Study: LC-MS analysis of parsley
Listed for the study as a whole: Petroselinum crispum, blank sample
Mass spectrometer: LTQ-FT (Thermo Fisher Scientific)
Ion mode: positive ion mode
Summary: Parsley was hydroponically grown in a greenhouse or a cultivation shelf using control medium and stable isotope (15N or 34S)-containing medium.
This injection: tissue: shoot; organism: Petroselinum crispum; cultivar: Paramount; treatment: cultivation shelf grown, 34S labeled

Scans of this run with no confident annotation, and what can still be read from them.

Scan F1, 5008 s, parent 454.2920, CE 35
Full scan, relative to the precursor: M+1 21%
big peaks (50-100%):
313.3312, 436.2841 [C21H43NO6P+ loss of H2O]
small peaks (0-15%):
291.2988, 393.2629
Annotation: Ion formula probably C21H45NO7P+. This scan alone may not settle the call.

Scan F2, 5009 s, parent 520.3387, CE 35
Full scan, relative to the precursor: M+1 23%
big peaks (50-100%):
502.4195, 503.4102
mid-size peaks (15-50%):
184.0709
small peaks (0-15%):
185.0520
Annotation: Ion formula probably C26H51NO7P+. Much of the strong signal is not assigned to this ion.

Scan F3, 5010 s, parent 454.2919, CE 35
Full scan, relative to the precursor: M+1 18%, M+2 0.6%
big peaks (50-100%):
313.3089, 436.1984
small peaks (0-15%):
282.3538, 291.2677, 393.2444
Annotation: Ion formula probably C21H45NO7P+. This scan alone may not settle the call. Much of the strong signal is not assigned to this ion.
